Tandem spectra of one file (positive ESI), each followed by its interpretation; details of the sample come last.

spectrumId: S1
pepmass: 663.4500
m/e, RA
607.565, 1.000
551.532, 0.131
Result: Composition C42H64O4P+; not identified further. This scan alone may not settle the call. Much of the strong signal is not assigned to this ion. Retention 76.3 min.

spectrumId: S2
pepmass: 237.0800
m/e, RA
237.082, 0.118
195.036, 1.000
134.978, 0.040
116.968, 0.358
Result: Likely calcium adduct ion: CaC8H21O3S+. Estimated probability 0.93. Retention 76.4 min.

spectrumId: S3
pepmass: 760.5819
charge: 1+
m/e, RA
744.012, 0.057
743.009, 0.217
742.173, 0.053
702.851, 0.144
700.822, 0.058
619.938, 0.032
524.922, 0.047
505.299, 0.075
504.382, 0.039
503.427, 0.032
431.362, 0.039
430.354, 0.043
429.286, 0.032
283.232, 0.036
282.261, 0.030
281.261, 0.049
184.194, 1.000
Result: Tentative composition C42H83NO8P+. Much of the strong signal is not assigned to this ion. Retention 76.5 min.

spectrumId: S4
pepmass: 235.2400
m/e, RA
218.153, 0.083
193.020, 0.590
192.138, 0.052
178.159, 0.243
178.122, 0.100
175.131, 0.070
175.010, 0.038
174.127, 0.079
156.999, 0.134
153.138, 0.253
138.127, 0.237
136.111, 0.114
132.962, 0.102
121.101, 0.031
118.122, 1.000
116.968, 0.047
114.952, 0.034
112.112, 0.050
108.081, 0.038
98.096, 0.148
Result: The ion at 118.122 would be the monomer if this is a proton-bound dimer. Retention 76.5 min.

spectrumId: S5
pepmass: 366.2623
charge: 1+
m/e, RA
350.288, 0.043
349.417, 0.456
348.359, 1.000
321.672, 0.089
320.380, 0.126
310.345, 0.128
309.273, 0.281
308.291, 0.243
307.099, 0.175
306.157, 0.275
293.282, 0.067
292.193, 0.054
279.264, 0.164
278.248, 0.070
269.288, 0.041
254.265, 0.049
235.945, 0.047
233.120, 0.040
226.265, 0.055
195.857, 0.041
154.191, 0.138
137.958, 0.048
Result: Tentative composition C21H36NO4+. Much of the strong signal is not assigned to this ion. Retention 76.6 min.

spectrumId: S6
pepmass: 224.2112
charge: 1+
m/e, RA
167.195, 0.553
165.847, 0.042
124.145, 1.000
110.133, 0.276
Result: Composition C13H26N3+; not identified further. This scan alone may not settle the call. Much of the strong signal is not assigned to this ion. Retention 76.6 min.

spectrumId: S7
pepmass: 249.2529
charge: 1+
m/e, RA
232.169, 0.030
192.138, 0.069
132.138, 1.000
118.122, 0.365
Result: By mass alone: 132.138 C7H18NO+, 118.122 C6H16NO+. Retention 76.7 min.

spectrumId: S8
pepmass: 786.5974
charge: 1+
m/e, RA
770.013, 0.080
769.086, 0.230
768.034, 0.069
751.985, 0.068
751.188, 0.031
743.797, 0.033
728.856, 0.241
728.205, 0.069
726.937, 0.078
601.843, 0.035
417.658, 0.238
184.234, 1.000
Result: Tentative composition C44H85NO8P+. Much of the strong signal is not assigned to this ion. Retention 76.9 min.

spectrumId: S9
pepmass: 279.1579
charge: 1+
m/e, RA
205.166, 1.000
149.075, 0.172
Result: Tentative composition C16H23O4+. Another ion of the same compound would help confirm this. Much of the strong signal is not assigned to this ion. Retention 76.9 min.

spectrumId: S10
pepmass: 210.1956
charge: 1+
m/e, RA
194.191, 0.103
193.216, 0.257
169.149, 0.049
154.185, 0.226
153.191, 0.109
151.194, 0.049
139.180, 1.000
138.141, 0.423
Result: Composition C12H24N3+; not identified further. This scan alone may not settle the call. Much of the strong signal is not assigned to this ion. Retention 76.9 min.

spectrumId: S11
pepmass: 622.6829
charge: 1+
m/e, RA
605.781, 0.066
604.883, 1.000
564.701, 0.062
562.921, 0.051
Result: Tentative composition C42H88NO+. This scan alone may not settle the call. Retention 76.9 min.

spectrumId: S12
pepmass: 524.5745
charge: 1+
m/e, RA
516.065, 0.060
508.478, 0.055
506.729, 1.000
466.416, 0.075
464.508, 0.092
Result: Tentative composition C35H74NO+. Retention 77.0 min.

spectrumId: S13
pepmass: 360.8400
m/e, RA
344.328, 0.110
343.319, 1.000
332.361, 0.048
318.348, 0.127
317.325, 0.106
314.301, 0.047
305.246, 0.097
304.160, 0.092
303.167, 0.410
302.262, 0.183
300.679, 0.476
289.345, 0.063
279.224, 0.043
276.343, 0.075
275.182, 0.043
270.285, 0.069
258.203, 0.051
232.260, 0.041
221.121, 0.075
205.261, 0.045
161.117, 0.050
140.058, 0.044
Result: Reads as inorganic or metal-containing ion. This scan alone may not settle the call. Estimated probability 0.77. Retention 77.2 min.

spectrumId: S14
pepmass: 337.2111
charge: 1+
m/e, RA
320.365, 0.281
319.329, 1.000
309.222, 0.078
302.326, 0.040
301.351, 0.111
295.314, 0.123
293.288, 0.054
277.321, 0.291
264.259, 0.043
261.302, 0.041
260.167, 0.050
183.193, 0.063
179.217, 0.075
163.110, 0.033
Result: Tentative composition C18H29N2O4+. This scan alone may not settle the call. Much of the strong signal is not assigned to this ion. Retention 77.2 min.

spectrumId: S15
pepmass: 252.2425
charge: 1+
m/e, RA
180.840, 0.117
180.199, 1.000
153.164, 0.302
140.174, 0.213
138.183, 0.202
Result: Composition C15H30N3+; not identified further. This scan alone may not settle the call. Much of the strong signal is not assigned to this ion. Retention 77.3 min.

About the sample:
Species: Homo sapiens
Instrument: LTQ Orbitrap Velos
Method: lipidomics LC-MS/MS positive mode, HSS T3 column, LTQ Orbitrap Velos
Material: primary human airway epithelial cells
Treatment: icMERS-CoV infection
Time: 36 h
Data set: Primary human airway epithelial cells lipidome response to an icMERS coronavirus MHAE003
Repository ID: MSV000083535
